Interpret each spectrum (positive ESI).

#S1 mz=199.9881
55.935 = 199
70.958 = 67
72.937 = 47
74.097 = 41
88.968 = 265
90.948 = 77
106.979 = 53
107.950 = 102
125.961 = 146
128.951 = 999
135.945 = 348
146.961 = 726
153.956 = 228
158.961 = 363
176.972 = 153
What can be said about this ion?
Reads as inorganic or metal-containing ion. Retention 285 s.

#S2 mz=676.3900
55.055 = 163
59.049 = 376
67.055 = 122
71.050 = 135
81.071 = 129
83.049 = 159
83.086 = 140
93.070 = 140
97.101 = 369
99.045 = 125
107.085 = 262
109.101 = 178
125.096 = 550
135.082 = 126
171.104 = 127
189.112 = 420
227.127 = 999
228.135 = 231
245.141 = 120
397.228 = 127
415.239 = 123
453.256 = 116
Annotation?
Best ion formula, uncertain: C33H58NO13+. Retention 292 s.

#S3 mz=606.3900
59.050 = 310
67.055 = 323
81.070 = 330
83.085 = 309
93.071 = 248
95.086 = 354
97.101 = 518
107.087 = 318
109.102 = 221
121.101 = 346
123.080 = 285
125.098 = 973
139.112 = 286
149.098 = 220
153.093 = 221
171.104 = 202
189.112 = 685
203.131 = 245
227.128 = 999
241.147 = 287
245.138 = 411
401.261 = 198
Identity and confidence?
Best ion formula, uncertain: C30H56NO11+. Retention 293 s.

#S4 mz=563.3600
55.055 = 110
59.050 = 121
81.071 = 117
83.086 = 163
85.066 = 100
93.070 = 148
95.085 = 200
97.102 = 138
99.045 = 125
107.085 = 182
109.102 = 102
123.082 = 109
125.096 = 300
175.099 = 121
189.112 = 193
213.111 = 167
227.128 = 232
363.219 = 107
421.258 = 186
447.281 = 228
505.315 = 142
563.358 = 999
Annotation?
Best ion formula, uncertain: C30H52NaO8+. This scan alone may not settle the call. Retention 293 s.

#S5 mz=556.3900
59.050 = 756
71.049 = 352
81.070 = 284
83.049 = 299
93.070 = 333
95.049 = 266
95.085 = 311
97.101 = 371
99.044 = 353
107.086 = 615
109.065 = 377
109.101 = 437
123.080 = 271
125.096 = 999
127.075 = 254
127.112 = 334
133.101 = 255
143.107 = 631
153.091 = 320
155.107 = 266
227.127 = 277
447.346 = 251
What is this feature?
Low-mass fragments fit 133.101 C10H13+, 109.101 C8H13+, 107.086 C8H11+, 97.101 C7H13+, 95.085 C7H11+, 93.070 C7H9+, 81.070 C6H9+, 59.050 C3H7O+. Retention 293 s.

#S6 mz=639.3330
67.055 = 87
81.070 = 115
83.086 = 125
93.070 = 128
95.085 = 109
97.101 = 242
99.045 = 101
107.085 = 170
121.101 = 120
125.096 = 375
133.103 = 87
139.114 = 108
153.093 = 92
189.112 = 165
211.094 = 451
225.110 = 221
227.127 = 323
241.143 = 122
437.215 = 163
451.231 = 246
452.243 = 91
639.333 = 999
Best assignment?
Best ion formula, uncertain: C31H52NaO12+. Retention 294 s.

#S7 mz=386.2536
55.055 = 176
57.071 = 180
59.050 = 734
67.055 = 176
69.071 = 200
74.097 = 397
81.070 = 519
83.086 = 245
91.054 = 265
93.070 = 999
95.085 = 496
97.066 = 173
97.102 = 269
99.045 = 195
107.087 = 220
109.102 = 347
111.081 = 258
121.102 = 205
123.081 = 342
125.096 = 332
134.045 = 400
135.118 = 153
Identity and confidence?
Best ion formula, uncertain: C20H36NO6+. Retention 294 s.

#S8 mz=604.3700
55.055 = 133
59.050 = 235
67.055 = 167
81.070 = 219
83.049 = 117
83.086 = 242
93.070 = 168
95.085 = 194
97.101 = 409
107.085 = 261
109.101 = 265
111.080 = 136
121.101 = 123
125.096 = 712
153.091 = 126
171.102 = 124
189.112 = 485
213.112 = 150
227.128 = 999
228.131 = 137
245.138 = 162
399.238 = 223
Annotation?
Best ion formula, uncertain: C30H54NO11+. Retention 297 s.

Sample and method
Organism or sample type: Homo sapiens
Acquired on: Q Exactive
Preparation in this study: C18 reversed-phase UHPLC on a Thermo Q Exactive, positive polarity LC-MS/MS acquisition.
Sample: material: feces; method: C18 RP-UHPLC, positive mode, Q Exactive
Title: ONR HumanStudy
Tags: Sleep
MassIVE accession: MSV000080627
